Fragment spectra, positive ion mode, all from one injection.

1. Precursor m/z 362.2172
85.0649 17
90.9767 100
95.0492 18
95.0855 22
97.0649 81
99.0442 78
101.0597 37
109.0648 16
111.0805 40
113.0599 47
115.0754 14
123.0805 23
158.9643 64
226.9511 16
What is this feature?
Likely formula C17H28O7 ([M+NH4]+, ion C17H32NO7+). (p = 0.73). It comes off at 5.7 min.
Peak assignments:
115.0754: C6H11O2+
113.0599: C6H9O2+
111.0805: C7H11O+
109.0648: C7H9O+
101.0597: C5H9O2+
99.0442: C5H7O2+
97.0649: C6H9O+
95.0855: C7H11+
95.0492: C6H7O+
85.0649: C5H9O+

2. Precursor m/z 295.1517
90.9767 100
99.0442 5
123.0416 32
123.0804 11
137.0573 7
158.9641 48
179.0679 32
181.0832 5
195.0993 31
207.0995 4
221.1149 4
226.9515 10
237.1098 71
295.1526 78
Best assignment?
Best ion formula, uncertain: C14H24NaO5+. (p = 0.58). It comes off at 5.7 min.
Peak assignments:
295.1526: C14H24NaO5+ precursor
221.1149: C11H18NaO3+
207.0995: C10H16NaO3+
99.0442: C5H7O2+

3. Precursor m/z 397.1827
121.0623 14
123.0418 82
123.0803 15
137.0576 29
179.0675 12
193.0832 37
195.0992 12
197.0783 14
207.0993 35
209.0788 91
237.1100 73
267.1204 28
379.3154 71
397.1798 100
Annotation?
Formula candidates: C18H30NaO8+, score 0.13. It comes off at 5.8 min.

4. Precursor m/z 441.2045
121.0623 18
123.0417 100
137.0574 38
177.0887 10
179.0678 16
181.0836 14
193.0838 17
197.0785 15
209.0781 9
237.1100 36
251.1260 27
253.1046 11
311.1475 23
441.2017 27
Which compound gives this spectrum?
Likely magnesium adduct ion: MgC17H34N2O8Na+. (p = 0.56). It comes off at 5.8 min.

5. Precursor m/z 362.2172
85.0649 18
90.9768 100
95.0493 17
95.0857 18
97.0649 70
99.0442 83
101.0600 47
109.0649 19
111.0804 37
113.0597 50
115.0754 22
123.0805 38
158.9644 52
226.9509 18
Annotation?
Likely formula C17H28O7 ([M+NH4]+, ion C17H32NO7+). (p = 0.73). It comes off at 5.8 min.
Peak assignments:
115.0754: C6H11O2+
113.0597: C6H9O2+
111.0804: C7H11O+
109.0649: C7H9O+
101.0600: C5H9O2+
99.0442: C5H7O2+
97.0649: C6H9O+
95.0857: C7H11+
95.0493: C6H7O+
85.0649: C5H9O+

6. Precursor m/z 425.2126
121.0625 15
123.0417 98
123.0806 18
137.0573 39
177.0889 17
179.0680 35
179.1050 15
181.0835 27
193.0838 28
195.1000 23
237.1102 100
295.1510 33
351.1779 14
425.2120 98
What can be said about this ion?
No annotation. It comes off at 5.8 min.

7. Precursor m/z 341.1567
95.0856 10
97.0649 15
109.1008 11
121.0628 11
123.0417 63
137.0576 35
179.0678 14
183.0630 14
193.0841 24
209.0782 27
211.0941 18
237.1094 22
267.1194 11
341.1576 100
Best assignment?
Likely formula C15H26O7 ([M+Na]+, ion C15H26NaO7+). (p = 0.74). It comes off at 5.7 min.
Peak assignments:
341.1576: C15H26NaO7+ precursor
211.0941: C9H16NaO4+
183.0630: C7H12NaO4+
109.1008: C8H13+
97.0649: C6H9O+
95.0856: C7H11+

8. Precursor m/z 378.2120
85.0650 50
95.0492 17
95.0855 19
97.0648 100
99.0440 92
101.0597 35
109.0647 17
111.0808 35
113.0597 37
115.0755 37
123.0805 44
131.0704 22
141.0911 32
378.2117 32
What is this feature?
Best ion formula, uncertain: C17H32NO8+. (p = 0.79). It comes off at 5.8 min.
Structure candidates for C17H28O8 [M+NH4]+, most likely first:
CC(=O)CCC1(C)COC(COC(=O)CCC2(C)OCC(CO)O2)O1, p=10%
not listed, p=90%
Peak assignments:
378.2117: C17H32NO8+ precursor
141.0911: C8H13O2+
131.0704: C6H11O3+
115.0755: C6H11O2+
113.0597: C6H9O2+
111.0808: C7H11O+
109.0647: C7H9O+
101.0597: C5H9O2+
99.0440: C5H7O2+
97.0648: C6H9O+
95.0855: C7H11+
95.0492: C6H7O+
85.0650: C5H9O+

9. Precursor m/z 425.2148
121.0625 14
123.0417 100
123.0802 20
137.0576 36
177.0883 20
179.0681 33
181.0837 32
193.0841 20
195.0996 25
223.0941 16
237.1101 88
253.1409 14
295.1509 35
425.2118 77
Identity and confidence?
Formula candidates: C20H34NaO8+, score 0.30. It comes off at 5.8 min.

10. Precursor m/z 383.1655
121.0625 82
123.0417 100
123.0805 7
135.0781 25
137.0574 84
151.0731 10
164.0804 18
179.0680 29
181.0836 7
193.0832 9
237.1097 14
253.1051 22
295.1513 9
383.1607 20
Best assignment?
Unknown. It comes off at 5.7 min.

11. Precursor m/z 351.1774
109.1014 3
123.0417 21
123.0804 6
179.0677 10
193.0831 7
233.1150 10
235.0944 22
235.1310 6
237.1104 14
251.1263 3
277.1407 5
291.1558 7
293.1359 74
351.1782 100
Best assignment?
Likely formula C17H28O6 ([M+Na]+, ion C17H28NaO6+). (p = 0.87). It comes off at 5.8 min.
Peak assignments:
351.1782: C17H28NaO6+ precursor
293.1359: C14H22NaO5+
291.1558: C15H24NaO4+
277.1407: C14H22NaO4+
251.1263: C12H20NaO4+
235.1310: C12H20NaO3+
235.0944: C11H16NaO4+
233.1150: C12H18NaO3+
109.1014: C8H13+

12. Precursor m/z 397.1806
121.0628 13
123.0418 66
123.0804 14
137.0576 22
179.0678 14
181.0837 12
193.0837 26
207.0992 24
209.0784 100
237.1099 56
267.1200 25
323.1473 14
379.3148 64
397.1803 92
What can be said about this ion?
No confident match or formula. It comes off at 5.8 min.

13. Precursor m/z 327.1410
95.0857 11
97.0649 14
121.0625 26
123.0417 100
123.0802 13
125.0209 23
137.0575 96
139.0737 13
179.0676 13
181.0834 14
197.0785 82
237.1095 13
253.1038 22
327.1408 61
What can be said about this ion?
Likely formula C14H24O7 ([M+Na]+, ion C14H24NaO7+). (p = 0.73). It comes off at 5.8 min.
Peak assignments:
327.1408: C14H24NaO7+ precursor
253.1038: C11H18NaO5+
197.0785: C8H14NaO4+
139.0737: C6H12NaO2+
125.0209: C4H6NaO3+
97.0649: C6H9O+
95.0857: C7H11+

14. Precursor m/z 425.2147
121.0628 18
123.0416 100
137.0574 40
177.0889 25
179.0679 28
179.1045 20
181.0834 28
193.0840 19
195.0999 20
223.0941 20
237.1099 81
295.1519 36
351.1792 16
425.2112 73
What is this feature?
Formula candidates: C20H34NaO8+, score 0.26. It comes off at 5.7 min.

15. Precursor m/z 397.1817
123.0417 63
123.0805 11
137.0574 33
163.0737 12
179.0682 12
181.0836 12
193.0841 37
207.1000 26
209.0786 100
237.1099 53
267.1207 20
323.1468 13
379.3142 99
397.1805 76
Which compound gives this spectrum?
Unassigned. It comes off at 5.7 min.

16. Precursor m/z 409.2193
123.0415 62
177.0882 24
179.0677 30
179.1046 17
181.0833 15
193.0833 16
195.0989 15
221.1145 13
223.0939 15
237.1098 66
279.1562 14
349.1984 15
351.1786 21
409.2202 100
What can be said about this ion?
Likely formula C20H34O7 ([M+Na]+, ion C20H34NaO7+). (p = 0.89). It comes off at 5.7 min.
Peak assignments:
409.2202: C20H34NaO7+ precursor
351.1786: C17H28NaO6+
349.1984: C18H30NaO5+
279.1562: C14H24NaO4+
223.0939: C10H16NaO4+
221.1145: C11H18NaO3+
179.1046: C9H16NaO2+
177.0882: C9H14NaO2+

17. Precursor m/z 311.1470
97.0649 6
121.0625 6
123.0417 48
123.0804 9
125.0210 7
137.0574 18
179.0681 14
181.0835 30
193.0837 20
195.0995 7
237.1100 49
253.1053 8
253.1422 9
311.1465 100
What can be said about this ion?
Likely formula C14H24O6 ([M+Na]+, ion C14H24NaO6+). (p = 0.87). It comes off at 5.8 min.
Peak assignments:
311.1465: C14H24NaO6+ precursor
253.1422: C12H22NaO4+
253.1053: C11H18NaO5+
125.0210: C4H6NaO3+
97.0649: C6H9O+

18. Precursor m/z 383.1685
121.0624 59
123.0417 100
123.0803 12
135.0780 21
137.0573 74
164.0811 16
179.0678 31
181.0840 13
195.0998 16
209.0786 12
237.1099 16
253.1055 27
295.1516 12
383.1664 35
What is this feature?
Likely formula C17H28O8 ([M+Na]+, ion C17H28NaO8+). (p = 0.82). It comes off at 5.8 min.
Peak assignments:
383.1664: C17H28NaO8+ precursor
295.1516: C14H24NaO5+
253.1055: C11H18NaO5+
135.0780: C7H12NaO+

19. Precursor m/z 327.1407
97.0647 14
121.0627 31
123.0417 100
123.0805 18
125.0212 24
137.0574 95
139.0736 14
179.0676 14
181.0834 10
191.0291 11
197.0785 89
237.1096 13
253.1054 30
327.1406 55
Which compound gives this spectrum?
Likely formula C14H24O7 ([M+Na]+, ion C14H24NaO7+). (p = 0.74). It comes off at 5.7 min.
Peak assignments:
327.1406: C14H24NaO7+ precursor
253.1054: C11H18NaO5+
197.0785: C8H14NaO4+
139.0736: C6H12NaO2+
125.0212: C4H6NaO3+
97.0647: C6H9O+

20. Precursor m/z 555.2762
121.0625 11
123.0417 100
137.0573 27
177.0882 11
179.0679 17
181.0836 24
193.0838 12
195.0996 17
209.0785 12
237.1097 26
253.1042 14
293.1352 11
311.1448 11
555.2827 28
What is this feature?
Formula candidates: C26H44NaO11+, score 0.09. It comes off at 5.6 min.

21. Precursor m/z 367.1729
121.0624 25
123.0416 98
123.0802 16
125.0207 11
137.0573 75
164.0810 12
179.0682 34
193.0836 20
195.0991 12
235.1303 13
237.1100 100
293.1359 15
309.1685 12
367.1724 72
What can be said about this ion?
Likely formula C17H28O7 ([M+Na]+, ion C17H28NaO7+). (p = 0.84). It comes off at 5.8 min.
Peak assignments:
367.1724: C17H28NaO7+ precursor
309.1685: C15H26NaO5+
293.1359: C14H22NaO5+
235.1303: C12H20NaO3+
125.0207: C4H6NaO3+

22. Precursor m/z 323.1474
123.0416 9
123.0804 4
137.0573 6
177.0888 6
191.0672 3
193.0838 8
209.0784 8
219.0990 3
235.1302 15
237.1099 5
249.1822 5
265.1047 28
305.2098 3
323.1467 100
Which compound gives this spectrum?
Likely formula C15H24O6 ([M+Na]+, ion C15H24NaO6+). (p = 0.87). It comes off at 5.8 min.
Peak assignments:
323.1467: C15H24NaO6+ precursor
265.1047: C12H18NaO5+
235.1302: C12H20NaO3+
219.0990: C11H16NaO3+
191.0672: C9H12NaO3+
177.0888: C9H14NaO2+

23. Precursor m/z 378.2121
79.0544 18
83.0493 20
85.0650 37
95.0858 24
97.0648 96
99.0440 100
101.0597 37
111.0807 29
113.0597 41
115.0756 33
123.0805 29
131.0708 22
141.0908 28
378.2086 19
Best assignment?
Best ion formula, uncertain: C17H32NO8+. This scan alone may not settle the call. (p = 0.77). It comes off at 5.7 min.
Peak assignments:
378.2086: C17H32NO8+ precursor
141.0908: C8H13O2+
131.0708: C6H11O3+
115.0756: C6H11O2+
113.0597: C6H9O2+
111.0807: C7H11O+
101.0597: C5H9O2+
99.0440: C5H7O2+
97.0648: C6H9O+
95.0858: C7H11+
85.0650: C5H9O+
83.0493: C5H7O+
79.0544: C6H7+

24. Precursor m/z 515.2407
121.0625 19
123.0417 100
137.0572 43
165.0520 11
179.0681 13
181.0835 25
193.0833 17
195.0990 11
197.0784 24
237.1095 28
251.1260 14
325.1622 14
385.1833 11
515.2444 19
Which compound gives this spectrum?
Formula candidates: C30H36NaO6+, score 0.16. It comes off at 5.7 min.

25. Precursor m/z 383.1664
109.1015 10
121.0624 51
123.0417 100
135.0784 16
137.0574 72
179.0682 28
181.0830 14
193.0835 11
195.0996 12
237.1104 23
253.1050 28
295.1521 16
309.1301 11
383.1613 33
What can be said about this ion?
Likely formula C17H28O8 ([M+Na]+, ion C17H28NaO8+). (p = 0.83). It comes off at 5.8 min.
Peak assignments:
309.1301: C14H22NaO6+
295.1521: C14H24NaO5+
253.1050: C11H18NaO5+
135.0784: C7H12NaO+
109.1015: C8H13+

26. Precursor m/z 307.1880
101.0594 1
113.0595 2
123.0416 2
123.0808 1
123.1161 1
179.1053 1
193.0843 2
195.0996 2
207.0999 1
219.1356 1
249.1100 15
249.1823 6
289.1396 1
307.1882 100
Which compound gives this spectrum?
Best ion formula, uncertain: C16H28NaO4+. Another ion of the same compound would help confirm this. (p = 0.87). It comes off at 5.8 min.
Peak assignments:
307.1882: C16H28NaO4+ precursor
249.1823: C14H26NaO2+
249.1100: C12H18NaO4+
219.1356: C12H20NaO2+
207.0999: C10H16NaO3+
179.1053: C9H16NaO2+
123.1161: C9H15+
113.0595: C6H9O2+
101.0594: C5H9O2+

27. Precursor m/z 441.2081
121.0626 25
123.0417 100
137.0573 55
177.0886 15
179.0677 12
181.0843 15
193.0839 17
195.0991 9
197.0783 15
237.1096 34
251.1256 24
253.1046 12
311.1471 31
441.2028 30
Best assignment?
Best ion formula, uncertain: C20H34NaO9+. Another ion of the same compound would help confirm this. (p = 0.64). It comes off at 5.7 min.
Peak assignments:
311.1471: C14H24NaO6+
253.1046: C11H18NaO5+
251.1256: C12H20NaO4+
197.0783: C8H14NaO4+
177.0886: C9H14NaO2+

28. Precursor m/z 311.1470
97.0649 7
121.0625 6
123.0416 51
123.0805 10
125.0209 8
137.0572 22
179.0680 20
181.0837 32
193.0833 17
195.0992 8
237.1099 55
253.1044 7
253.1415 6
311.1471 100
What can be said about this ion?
Likely formula C14H24O6 ([M+Na]+, ion C14H24NaO6+). (p = 0.87). It comes off at 5.7 min.
Peak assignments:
311.1471: C14H24NaO6+ precursor
253.1415: C12H22NaO4+
253.1044: C11H18NaO5+
125.0209: C4H6NaO3+
97.0649: C6H9O+

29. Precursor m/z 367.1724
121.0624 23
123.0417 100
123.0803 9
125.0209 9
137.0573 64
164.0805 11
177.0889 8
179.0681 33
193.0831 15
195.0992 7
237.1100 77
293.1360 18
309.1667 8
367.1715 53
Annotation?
Likely formula C17H28O7 ([M+Na]+, ion C17H28NaO7+). (p = 0.84). It comes off at 5.7 min.
Peak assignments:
367.1715: C17H28NaO7+ precursor
309.1667: C15H26NaO5+
293.1360: C14H22NaO5+
177.0889: C9H14NaO2+
125.0209: C4H6NaO3+

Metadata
Instrument: Q Exactive
Study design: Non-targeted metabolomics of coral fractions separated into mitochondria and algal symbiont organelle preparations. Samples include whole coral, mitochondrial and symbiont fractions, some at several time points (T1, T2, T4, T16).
Run type: blank
Dataset: Coral Organelles
Keywords: Coral, non-targted metabolomics
